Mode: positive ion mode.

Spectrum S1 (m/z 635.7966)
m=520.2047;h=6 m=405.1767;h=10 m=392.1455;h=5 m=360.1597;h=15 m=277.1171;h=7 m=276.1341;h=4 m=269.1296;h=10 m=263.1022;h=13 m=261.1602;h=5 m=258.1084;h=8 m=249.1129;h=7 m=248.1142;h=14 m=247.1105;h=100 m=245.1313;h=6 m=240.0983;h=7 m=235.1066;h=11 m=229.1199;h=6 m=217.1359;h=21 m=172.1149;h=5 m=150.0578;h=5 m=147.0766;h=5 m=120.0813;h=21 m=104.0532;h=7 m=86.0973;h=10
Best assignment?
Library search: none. No formula scored well. Fragments with one fitting formula: 147.0766 C5H11N2O3+, 120.0813 C8H10N+. Observed at 4.9 min.

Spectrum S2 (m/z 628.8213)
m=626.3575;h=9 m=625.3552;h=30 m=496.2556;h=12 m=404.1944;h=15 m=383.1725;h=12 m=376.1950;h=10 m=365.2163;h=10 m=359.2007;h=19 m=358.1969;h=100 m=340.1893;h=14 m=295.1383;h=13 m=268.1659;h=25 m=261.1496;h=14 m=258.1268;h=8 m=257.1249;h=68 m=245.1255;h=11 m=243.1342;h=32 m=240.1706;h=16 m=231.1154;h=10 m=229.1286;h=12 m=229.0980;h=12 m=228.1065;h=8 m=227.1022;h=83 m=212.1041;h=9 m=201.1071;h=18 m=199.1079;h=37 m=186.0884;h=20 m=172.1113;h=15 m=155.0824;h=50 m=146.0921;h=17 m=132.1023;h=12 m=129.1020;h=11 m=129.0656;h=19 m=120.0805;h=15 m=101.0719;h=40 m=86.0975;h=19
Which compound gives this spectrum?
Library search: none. No formula scored well. Fragments with one fitting formula: 146.0921 C5H12N3O2+, 132.1023 C6H14NO2+, 129.1020 C6H13N2O+, 129.0656 C5H9N2O2+, 120.0805 C8H10N+. Observed at 4.7 min.

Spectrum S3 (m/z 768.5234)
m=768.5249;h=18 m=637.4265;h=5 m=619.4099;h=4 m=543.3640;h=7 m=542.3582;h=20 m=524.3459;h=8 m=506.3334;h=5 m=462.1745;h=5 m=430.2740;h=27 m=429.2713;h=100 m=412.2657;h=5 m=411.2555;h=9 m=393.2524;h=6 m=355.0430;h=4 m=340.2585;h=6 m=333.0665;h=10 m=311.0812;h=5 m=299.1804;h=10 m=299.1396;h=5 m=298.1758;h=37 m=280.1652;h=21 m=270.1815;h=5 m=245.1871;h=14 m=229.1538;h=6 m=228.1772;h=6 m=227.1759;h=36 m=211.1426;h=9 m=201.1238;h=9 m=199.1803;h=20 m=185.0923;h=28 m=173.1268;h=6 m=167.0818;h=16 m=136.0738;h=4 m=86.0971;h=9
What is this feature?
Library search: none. No formula scored well. Fragments with one fitting formula: 167.0818 C8H11N2O2+, 86.0971 C5H12N+. Observed at 4.8 min.

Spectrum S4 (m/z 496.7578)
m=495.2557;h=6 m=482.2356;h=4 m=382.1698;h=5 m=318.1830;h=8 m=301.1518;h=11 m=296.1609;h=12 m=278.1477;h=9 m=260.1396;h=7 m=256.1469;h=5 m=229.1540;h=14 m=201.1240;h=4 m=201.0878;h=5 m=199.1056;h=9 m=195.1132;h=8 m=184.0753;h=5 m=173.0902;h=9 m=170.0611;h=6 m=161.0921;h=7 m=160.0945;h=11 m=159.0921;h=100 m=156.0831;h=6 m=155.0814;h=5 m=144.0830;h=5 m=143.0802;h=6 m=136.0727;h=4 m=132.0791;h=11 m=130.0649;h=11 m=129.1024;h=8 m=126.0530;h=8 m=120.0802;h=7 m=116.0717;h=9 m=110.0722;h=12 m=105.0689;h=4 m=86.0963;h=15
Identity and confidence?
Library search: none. No formula scored well. Fragments with one fitting formula: 161.0921 C6H13N2O3+, 159.0921 C10H11N2+, 130.0649 C9H8N+, 129.1024 C6H13N2O+, 86.0963 C5H12N+. Observed at 4.7 min.

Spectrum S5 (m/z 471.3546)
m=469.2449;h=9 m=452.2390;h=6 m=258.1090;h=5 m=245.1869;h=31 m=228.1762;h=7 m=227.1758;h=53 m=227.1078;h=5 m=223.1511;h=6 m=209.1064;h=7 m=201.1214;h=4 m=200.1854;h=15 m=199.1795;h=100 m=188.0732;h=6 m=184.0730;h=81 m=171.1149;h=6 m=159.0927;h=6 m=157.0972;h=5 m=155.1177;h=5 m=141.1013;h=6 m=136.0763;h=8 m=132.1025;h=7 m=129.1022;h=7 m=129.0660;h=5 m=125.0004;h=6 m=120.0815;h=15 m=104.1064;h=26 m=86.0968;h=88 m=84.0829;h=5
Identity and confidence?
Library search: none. No formula scored well. Fragments with one fitting formula: 157.0972 C7H13N2O2+, 155.1177 C8H15N2O+, 136.0763 C8H10NO+, 132.1025 C6H14NO2+, 129.1022 C6H13N2O+, 120.0815 C8H10N+, 104.1064 C5H14NO+, 86.0968 C5H12N+. Observed at 4.6 min.

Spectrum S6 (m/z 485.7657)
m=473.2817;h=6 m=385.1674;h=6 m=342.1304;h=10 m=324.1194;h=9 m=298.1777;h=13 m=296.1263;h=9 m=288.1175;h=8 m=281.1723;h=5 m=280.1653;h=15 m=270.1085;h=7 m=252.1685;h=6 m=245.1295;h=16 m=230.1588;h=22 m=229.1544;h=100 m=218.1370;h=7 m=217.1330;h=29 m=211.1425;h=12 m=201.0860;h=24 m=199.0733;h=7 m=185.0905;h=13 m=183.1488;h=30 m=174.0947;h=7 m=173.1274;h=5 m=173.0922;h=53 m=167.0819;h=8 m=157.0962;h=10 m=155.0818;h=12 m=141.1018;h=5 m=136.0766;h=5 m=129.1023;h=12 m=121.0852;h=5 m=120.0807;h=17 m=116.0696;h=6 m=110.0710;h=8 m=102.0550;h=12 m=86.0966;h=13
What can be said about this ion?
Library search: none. No formula scored well. Fragments with one fitting formula: 173.0922 C7H13N2O3+, 167.0819 C8H11N2O2+, 155.0818 C7H11N2O2+, 129.1023 C6H13N2O+, 120.0807 C8H10N+, 110.0710 C5H8N3+, 102.0550 C4H8NO2+, 86.0966 C5H12N+. Observed at 4.7 min.

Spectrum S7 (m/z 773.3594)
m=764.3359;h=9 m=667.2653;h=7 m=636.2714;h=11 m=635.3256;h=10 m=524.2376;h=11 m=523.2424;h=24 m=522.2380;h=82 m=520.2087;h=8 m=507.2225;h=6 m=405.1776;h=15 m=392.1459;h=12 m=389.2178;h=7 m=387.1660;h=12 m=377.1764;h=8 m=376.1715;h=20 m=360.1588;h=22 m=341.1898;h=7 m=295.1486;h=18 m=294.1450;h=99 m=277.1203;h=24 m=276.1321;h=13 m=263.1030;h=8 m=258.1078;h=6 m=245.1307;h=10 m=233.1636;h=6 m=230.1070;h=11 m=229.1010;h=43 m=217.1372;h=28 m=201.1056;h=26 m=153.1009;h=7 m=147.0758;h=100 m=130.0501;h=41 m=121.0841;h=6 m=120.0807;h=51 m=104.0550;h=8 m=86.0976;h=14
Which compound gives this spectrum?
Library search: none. No formula scored well. Fragments with one fitting formula: 130.0501 C5H8NO3+, 120.0807 C8H10N+. Observed at 5.1 min.

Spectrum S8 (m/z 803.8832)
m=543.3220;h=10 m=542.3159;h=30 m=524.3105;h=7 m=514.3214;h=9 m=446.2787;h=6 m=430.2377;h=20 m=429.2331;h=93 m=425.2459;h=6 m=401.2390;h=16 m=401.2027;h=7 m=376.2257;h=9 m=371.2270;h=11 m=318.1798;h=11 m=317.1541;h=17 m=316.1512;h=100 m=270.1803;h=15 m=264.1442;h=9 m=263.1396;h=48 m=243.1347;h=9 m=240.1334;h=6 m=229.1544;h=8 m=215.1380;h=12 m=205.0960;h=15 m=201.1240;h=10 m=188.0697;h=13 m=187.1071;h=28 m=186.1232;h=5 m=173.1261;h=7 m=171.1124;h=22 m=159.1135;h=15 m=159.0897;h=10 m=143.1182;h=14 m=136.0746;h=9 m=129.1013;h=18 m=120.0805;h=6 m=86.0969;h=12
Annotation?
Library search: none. No formula scored well. Fragments with one fitting formula: 159.1135 C7H15N2O2+, 143.1182 C7H15N2O+, 120.0805 C8H10N+, 86.0969 C5H12N+. Observed at 4.6 min.

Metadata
Sample origin: Kyphosus vaigiensis
Instrument: maXis
Preparation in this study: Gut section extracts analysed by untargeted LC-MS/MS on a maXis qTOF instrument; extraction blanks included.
Sample: setting: wild-caught; treatment: wild diet; material: gut (foregut or midgut)
Dataset: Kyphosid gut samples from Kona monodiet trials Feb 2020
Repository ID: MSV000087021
